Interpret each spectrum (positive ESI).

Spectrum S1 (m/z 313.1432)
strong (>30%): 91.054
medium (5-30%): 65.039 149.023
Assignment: Likely Benzyl butyl phthalate, CCCCOC(=O)c1ccccc1C(=O)OCc1ccccc1 or a close isomer (C19H20O4, [M+H]+). Likely class: Benzene and substituted derivatives. (p = 0.85). Elutes at 559 s. Energy setting: 57.
Possible structures for C19H20O4 [M+H]+ (probability): Benzyl butyl phthalate, CCCCOC(=O)c1ccccc1C(=O)OCc1ccccc1 85%; something else 15%
Peak assignments: 65.039 = C5H5+; 91.054 = C7H7+; 149.023 = C8H5O3+

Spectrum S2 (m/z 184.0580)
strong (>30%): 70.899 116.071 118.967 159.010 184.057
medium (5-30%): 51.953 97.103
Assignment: Ion formula C6H11NNaO4+; adduct and structure open. This ion alone may not settle the call. Some main peaks are unassigned, so the spectrum may be mixed. Elutes at 560 s. Energy setting: 57.

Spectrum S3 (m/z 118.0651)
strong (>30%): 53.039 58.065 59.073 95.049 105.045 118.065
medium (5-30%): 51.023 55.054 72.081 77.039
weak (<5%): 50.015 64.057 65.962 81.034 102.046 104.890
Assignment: Ion formula C8H8N+; adduct and structure open. Elutes at 560 s. Energy setting: 57.

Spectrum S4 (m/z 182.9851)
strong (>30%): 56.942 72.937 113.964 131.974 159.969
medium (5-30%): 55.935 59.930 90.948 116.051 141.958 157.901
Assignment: Reads as inorganic or metal-containing ion. (p = 0.80). Elutes at 562 s. Energy setting: 57.

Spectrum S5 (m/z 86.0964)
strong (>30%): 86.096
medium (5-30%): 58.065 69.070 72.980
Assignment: Likely formula C5H11N ([M+H]+, ion C5H12N+). (p = 0.89). Elutes at 562 s. Energy setting: 57.
Possible structures for C5H11N [M+H]+ (probability): 2-ethyl-2-methylaziridine, CCC1(C)CN1 20%; 3-methylbut-3-en-2-amine, C=C(C)C(C)N 13%; Piperidine, C1CCNCC1 10%; something else 57%
Peak assignments: 58.065 = C3H8N+; 69.070 = C5H9+; 86.096 = precursor

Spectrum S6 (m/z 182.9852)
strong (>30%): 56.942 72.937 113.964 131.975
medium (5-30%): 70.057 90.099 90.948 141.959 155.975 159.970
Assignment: Reads as inorganic or metal-containing ion. (p = 0.80). Elutes at 557 s. Energy setting: 57.

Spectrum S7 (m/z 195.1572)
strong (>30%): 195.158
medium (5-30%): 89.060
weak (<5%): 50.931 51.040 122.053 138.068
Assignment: Ion formula C12H20NO+; adduct and structure open. The selected precursor is its M+1 isotope peak. Elutes at 558 s. Energy setting: 57.

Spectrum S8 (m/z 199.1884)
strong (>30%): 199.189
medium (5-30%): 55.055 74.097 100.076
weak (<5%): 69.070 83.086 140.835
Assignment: [M+H]+ of C12H23NO; best candidate, uncertain: Azacyclotridecan-2-one, O=C1CCCCCCCCCCCN1. The selected precursor is its M+1 isotope peak. (p = 0.52). Elutes at 560 s. Energy setting: 57.

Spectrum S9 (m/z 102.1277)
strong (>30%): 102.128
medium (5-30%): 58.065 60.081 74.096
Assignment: Likely formula C6H15N ([M+H]+, ion C6H16N+). Likely class: Organonitrogen compounds. (p = 0.84). Elutes at 559 s. Energy setting: 57.
Possible structures for C6H15N [M+H]+ (probability): Triethylamine, CCN(CC)CC 41%; hexylamine, CCCCCCN 17%; 1,3-Dimethylbutylamine, CC(C)CC(C)N 3%; something else 39%
Peak assignments: 58.065 = C3H8N+; 60.081 = C3H10N+; 74.096 = C4H12N+; 102.128 = precursor

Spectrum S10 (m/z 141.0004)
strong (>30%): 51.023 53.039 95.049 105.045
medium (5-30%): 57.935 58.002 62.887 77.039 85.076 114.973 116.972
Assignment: Ion formula C6H5O2S+; adduct and structure open. Some main peaks are unassigned, so the spectrum may be mixed. Elutes at 560 s. Energy setting: 57.

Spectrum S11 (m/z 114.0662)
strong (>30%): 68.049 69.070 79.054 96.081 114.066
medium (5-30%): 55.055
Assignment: Ion formula C4H8N3O+; adduct and structure open. A better scan would help confirm this. The spectrum may be mixed. Elutes at 561 s. Energy setting: 57.

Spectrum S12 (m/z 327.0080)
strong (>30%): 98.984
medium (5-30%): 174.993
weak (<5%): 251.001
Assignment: Best ion formula, uncertain: C9H19Cl3O4P+. Likely class: Organic phosphoric acids and derivatives. (p = 0.88). Elutes at 562 s. Energy setting: 57.
Possible structures for C9H18Cl3O4P [M+H]+ (probability): Tris(1-chloro-2-propyl)phosphate, CC(CCl)OP(=O)(OC(C)CCl)OC(C)CCl 30%; Tris(2-chloropropyl) phosphate, CC(Cl)COP(=O)(OCC(C)Cl)OCC(C)Cl 4%; something else 66%

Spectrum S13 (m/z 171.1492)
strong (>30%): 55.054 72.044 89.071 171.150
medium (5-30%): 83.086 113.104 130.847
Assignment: Likely formula C9H18N2O ([M+H]+, ion C9H19N2O+). (p = 0.89). Elutes at 557 s. Energy setting: 57.
Possible structures for C9H18N2O [M+H]+ (probability): 3-Cyclohexyl-1,1-dimethylurea, CN(C)C(=O)NC1CCCCC1 28%; something else 72%
Peak assignments: 55.054 = C4H7+; 72.044 = C3H6NO+; 83.086 = C6H11+; 89.071 = C3H9N2O+; 171.150 = precursor

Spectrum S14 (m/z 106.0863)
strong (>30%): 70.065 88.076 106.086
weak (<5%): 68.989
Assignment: Likely formula C4H11NO2 ([M+H]+, ion C4H12NO2+). (p = 0.82). Elutes at 561 s. Energy setting: 57.
Possible structures for C4H11NO2 [M+H]+ (probability): Diethanolamine, OCCNCCO 36%; 1-[hydroxy(methyl)amino]propan-2-ol, CC(O)CN(C)O 10%; 1-aminobutane-1,3-diol, CC(O)CC(N)O 6%; something else 48%
Peak assignments: 70.065 = C4H8N+; 88.076 = C4H10NO+; 106.086 = precursor

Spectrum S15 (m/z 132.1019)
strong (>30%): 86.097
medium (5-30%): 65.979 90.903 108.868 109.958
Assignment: Likely formula C6H13NO2 ([M+H]+, ion C6H14NO2+). Likely class: Carboxylic acids and derivatives. (p = 0.85). Elutes at 561 s. Energy setting: 57.
Possible structures for C6H13NO2 [M+H]+ (probability): Isoleucine, CCC(C)C(N)C(=O)O 29%; Leucine, CC(C)CC(N)C(=O)O 3%; something else 68%
Peak assignments: 86.097 = C5H12N+

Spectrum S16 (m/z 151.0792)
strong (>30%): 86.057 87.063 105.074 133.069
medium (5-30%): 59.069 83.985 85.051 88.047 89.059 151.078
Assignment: Losses from the precursor: H2O to 133.069, CH2O2 to 105.074, CH2O2 + H2O to 87.063. Low-mass fragments fit 89.059 C4H9O2+. Elutes at 558 s. Energy setting: 57.

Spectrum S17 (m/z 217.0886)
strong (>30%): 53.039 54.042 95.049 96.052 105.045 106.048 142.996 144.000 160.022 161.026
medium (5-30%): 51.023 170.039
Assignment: Reads as magnesium adduct ion (MgC4H16N3O4Na+). (p = 0.55). Elutes at 561 s. Energy setting: 57.

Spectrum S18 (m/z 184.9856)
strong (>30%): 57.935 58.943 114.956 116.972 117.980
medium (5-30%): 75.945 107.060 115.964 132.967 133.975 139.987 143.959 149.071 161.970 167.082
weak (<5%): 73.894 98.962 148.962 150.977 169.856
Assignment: Reads as inorganic or metal-containing ion. (p = 0.80). Elutes at 562 s. Energy setting: 57.

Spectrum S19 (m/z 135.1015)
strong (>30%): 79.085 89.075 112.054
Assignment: Best ion formula, uncertain: C6H15O3+. Some main peaks are unassigned, so the spectrum may be mixed. Elutes at 561 s. Energy setting: 57.

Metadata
Mass spectrometer: Thermo Q Exactive HF hybrid Orbitrap
Study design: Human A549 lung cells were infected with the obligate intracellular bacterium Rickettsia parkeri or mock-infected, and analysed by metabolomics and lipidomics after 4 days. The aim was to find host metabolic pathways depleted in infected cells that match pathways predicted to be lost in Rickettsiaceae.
Sample: run type: blank
Dataset: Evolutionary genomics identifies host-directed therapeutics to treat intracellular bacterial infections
